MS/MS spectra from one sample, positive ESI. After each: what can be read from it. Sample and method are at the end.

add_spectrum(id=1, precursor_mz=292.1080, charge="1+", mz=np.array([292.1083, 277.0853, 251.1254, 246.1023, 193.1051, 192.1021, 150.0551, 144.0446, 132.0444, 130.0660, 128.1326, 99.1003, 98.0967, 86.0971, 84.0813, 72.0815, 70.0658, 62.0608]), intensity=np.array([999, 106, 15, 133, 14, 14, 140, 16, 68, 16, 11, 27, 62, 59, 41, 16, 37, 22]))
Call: Likely formula C17H13N3O2 ([M+H]+, ion C17H14N3O2+). tR 445 s.

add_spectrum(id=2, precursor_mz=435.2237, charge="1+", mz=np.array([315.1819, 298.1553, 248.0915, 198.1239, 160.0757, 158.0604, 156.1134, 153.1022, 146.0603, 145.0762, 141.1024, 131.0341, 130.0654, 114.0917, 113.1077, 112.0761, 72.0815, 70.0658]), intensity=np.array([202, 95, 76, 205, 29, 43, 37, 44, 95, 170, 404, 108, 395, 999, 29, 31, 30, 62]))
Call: Fragments with one fitting formula: 146.0603 C9H8NO+, 145.0762 C9H9N2+, 141.1024 C7H13N2O+, 130.0654 C9H8N+, 114.0917 C6H12NO+, 70.0658 C4H8N+. Ranked ion formulas (unconfirmed): C21H31N4O6+ (88% of fragment height). tR 445 s.

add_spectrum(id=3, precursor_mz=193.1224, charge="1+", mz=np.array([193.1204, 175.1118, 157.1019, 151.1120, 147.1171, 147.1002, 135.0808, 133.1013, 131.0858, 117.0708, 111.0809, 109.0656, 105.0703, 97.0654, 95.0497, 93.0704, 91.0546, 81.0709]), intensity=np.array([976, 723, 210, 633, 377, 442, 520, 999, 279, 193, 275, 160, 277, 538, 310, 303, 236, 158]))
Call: Possibly a dimer of the ion at 97.0654. Precursor loses H2O to 175.1118, C2H2O to 151.1120, CH2O2 to 147.1171, C2H4O2 to 133.1013. Fragments with one fitting formula: 151.1120 C10H15O+, 147.1171 C11H15+, 135.0808 C9H11O+, 133.1013 C10H13+, 131.0858 C10H11+, 97.0654 C6H9O+, 95.0497 C6H7O+, 93.0704 C7H9+. Ranked ion formulas (unconfirmed): C12H17O2+ (80% of fragment height). tR 446 s.

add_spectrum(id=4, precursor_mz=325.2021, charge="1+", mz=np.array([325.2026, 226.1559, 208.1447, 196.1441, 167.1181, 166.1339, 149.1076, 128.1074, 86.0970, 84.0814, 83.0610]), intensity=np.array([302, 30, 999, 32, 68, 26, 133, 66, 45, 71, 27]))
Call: Fragments with one fitting formula: 167.1181 C9H15N2O+, 149.1076 C9H13N2+, 128.1074 C7H14NO+, 84.0814 C5H10N+. Ranked ion formulas (unconfirmed): C19H25N4O+ (85% of fragment height). If right, neutral C19H24N4O, [M+H]+. tR 446 s.

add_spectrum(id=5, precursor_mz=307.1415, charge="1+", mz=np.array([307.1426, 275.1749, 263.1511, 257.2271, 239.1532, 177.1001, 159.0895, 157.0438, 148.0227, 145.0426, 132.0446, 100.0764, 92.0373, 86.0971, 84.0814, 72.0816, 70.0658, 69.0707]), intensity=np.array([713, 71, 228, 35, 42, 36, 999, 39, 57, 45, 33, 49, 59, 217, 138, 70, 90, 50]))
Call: Fragments with one fitting formula: 86.0971 C5H12N+, 84.0814 C5H10N+, 72.0816 C4H10N+, 70.0658 C4H8N+, 69.0707 C5H9+. tR 447 s.

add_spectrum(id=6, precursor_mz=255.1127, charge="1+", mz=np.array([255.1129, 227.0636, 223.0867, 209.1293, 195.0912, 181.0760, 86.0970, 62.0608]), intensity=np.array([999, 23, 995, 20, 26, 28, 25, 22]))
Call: Precursor loses CH4O to 223.0867. Tentatively Infractin, COC(=O)CCc1nccc2c1[nH]c1ccccc12 or a related isomer (C15H14N2O2, [M+H]+). Class: Harmala alkaloids. tR 450 s.
Ranked candidates for C15H14N2O2 [M+H]+: Infractin, COC(=O)CCc1nccc2c1[nH]c1ccccc12, p=0.34; 11b-methoxy-2,11-dihydro-1H-indolizino[8,7-b]indol-3-one, COC12CCC(=O)N1C=Cc1c2[nH]c2ccccc12, p=0.04; something else, p=0.62

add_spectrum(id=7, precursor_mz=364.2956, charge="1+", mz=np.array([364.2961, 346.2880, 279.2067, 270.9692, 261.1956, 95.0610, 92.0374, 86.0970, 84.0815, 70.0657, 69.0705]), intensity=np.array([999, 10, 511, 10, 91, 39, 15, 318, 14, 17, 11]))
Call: Likely formula C21H37N3O2 ([M+H]+, ion C21H38N3O2+). tR 450 s.

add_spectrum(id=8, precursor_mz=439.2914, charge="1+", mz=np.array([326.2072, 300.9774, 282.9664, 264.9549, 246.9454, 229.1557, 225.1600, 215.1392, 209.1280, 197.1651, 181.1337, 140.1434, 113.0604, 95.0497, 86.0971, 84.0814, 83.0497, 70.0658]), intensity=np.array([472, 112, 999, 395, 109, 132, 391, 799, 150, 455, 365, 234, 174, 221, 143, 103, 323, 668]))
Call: Likely formula C22H38N4O5 ([M+H]+, ion C22H39N4O5+). tR 450 s.

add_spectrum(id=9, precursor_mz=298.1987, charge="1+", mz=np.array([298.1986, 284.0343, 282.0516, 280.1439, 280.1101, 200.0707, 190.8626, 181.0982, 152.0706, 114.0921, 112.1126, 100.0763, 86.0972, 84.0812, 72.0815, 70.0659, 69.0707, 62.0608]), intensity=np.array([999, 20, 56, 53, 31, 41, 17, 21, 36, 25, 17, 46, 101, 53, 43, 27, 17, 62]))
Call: Fragments with one fitting formula: 114.0921 C6H12NO+, 112.1126 C7H14N+, 100.0763 C5H10NO+, 86.0972 C5H12N+, 84.0812 C5H10N+, 72.0815 C4H10N+, 70.0659 C4H8N+, 69.0707 C5H9+. tR 450 s.

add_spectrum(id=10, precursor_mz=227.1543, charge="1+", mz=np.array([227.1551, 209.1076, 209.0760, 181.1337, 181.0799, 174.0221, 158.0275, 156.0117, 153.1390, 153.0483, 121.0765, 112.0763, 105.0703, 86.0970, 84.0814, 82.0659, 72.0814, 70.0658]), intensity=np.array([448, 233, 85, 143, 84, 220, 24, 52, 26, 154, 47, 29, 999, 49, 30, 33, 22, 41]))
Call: Ion formula C15H19N2+; adduct and structure open. tR 452 s.
Ranked candidates for C15H19N2 [M]+: 4-(dimethylamino)-1-[(3-methylphenyl)methyl]pyridin-1-ium, Cc1cccc(C[n+]2ccc(N(C)C)cc2)c1, p=0.30; Cc1ccccc1C[n+]1ccc(N(C)C)cc1, p=0.06; something else, p=0.64

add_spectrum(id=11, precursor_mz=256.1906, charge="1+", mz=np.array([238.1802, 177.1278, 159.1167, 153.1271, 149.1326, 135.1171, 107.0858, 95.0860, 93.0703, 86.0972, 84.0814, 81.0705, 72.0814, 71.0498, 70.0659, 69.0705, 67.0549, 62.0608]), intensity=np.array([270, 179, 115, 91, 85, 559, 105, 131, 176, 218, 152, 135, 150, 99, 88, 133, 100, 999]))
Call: Precursor loses H2O to 238.1802. A weak lead: NAE 12:2;O, C14H25NO3, [M+H]+. tR 453 s.

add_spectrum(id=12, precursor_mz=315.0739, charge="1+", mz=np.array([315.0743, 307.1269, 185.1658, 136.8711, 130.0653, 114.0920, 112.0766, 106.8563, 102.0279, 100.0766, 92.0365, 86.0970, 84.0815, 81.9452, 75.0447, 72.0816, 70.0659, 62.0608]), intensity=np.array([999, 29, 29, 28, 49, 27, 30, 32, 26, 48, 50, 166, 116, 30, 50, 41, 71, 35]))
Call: Fragments with one fitting formula: 130.0653 C9H8N+, 112.0766 C6H10NO+, 100.0766 C5H10NO+, 86.0970 C5H12N+, 84.0815 C5H10N+, 75.0447 C3H7O2+, 72.0816 C4H10N+, 70.0659 C4H8N+. Ranked ion formulas (unconfirmed): C12H16N2O6P+ (58% of fragment height); C17H12N2NaO3+ (58% of fragment height). tR 453 s.

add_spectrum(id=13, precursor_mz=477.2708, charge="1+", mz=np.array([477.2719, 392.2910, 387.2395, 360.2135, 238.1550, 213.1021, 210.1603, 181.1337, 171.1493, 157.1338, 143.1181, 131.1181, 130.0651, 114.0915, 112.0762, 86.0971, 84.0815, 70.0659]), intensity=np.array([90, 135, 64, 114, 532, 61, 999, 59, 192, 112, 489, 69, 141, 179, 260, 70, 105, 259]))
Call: Tentative composition C24H37N4O6+. tR 455 s.

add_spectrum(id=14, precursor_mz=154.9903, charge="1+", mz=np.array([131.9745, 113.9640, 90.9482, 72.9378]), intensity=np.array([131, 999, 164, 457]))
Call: Reads as inorganic or metal-containing ion. tR 458 s.

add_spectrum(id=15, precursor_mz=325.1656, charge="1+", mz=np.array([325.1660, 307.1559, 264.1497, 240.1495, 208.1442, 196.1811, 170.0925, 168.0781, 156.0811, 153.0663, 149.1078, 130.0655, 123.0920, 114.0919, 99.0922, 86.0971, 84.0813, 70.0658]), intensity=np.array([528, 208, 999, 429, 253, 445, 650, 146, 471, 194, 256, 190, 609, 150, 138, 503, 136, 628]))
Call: Precursor loses H2O to 307.1559. Tentative composition C18H21N4O2+. tR 459 s.
Ranked candidates for C18H20N4O2 [M+H]+: Nitracrine, CN(C)CCCNc1c2ccccc2nc2cccc([N+](=O)[O-])c12, p=0.26; something else, p=0.74

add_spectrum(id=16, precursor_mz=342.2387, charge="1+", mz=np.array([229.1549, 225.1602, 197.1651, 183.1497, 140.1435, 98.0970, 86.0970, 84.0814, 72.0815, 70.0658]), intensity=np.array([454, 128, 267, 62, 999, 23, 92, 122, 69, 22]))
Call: Likely formula C17H31N3O4 ([M+H]+, ion C17H32N3O4+). Class: Carboxylic acids and derivatives. tR 459 s.

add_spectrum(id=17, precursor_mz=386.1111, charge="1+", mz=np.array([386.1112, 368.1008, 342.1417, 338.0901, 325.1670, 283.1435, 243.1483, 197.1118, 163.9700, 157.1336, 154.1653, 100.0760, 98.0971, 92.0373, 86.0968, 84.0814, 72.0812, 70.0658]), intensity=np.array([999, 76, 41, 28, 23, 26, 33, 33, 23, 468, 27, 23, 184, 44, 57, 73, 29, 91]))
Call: Ion formula C20H17N3NaO4+; adduct and structure open. Another ion of the same compound would help confirm this. tR 459 s.

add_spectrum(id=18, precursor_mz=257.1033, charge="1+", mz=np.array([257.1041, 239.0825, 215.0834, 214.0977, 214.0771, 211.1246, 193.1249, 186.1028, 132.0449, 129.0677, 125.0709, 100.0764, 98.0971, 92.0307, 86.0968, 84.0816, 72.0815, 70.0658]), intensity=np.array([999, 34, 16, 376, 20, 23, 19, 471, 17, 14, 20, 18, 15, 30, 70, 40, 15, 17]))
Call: Precursor loses HNCO to 214.0977. Tentatively Lumiflavin, Cc1cc2nc3c(O)nc(=O)nc-3n(C)c2cc1C or a related isomer (C13H12N4O2, [M+H]+). Class: Pteridines and derivatives. tR 461 s.
Ranked candidates for C13H12N4O2 [M+H]+: Lumiflavin, Cc1cc2nc3c(O)nc(=O)nc-3n(C)c2cc1C, p=0.45; something else, p=0.55

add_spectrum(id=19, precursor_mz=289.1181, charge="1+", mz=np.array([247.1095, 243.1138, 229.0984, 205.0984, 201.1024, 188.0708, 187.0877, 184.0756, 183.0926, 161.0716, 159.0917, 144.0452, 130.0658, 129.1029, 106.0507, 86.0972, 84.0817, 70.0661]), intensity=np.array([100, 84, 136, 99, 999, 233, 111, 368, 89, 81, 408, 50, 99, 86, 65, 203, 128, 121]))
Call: Precursor loses C2H4O2 to 229.0984. Fragments with one fitting formula: 130.0658 C9H8N+, 129.1029 C6H13N2O+, 106.0507 C3H8NO3+, 86.0972 C5H12N+. tR 461 s.

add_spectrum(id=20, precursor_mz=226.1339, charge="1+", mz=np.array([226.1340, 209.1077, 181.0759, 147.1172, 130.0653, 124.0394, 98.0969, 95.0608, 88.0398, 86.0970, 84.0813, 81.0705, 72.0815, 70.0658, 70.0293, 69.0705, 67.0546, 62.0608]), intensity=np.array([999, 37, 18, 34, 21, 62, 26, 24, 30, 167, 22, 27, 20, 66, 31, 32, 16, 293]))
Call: Precursor loses NH3 to 209.1077. Fragments with one fitting formula: 147.1172 C11H15+, 98.0969 C6H12N+, 95.0608 C5H7N2+, 86.0970 C5H12N+, 81.0705 C6H9+, 70.0658 C4H8N+, 69.0705 C5H9+, 62.0608 C2H8NO+. tR 462 s.

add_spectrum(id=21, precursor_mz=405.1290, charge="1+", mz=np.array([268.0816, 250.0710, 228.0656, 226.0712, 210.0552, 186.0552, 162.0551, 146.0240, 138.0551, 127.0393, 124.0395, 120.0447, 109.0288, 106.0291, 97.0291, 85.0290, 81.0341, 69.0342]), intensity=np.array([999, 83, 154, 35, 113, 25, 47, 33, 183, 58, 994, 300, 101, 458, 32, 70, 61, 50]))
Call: Fragments with one fitting formula: 138.0551 C7H8NO2+, 127.0393 C6H7O3+, 124.0395 C6H6NO2+, 109.0288 C6H5O2+, 85.0290 C4H5O2+, 81.0341 C5H5O+. tR 463 s.

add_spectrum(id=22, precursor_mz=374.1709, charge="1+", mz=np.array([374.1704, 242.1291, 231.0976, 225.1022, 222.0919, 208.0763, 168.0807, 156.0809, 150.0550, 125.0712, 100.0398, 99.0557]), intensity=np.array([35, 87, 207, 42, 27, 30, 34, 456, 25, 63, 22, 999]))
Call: Likely formula C19H23N3O5 ([M+H]+, ion C19H24N3O5+). tR 464 s.

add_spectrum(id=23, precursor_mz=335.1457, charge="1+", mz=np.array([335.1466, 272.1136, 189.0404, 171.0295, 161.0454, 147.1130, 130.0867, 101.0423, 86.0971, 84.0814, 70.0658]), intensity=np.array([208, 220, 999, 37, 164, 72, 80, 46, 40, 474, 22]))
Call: [M+H]+ of C14H26N2O3S2, probably Lipoyllysine, NC(CCCCNC(=O)CCCCC1CCSS1)C(=O)O. Class: Dithiolanes. tR 464 s.
Ranked candidates for C14H26N2O3S2 [M+H]+: Lipoyllysine, NC(CCCCNC(=O)CCCCC1CCSS1)C(=O)O, p=0.72; 6-amino-2-[5-(dithiolan-3-yl)pentanoylamino]hexanoic acid, NCCCCC(NC(=O)CCCCC1CCSS1)C(=O)O, p=0.04; something else, p=0.24

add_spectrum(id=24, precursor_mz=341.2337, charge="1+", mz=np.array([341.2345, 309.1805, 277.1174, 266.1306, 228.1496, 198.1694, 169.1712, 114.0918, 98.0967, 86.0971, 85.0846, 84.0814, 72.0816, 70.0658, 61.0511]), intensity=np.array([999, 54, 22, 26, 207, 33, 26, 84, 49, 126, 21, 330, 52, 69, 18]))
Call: Tentative composition C20H29N4O+. tR 466 s.

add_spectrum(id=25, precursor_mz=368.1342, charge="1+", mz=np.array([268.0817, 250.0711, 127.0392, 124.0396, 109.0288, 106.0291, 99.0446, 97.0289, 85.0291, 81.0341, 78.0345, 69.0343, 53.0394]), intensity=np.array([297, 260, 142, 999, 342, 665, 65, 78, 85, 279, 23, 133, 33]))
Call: Tentative composition C17H22NO8+. tR 466 s.

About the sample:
Species: Caenorhabditis elegans
Instrument: Q Exactive HF
Run details: material: spent medium (exo-metabolome); genotype: glo-1 null mutant; method: MS2 acquisition: top5
Data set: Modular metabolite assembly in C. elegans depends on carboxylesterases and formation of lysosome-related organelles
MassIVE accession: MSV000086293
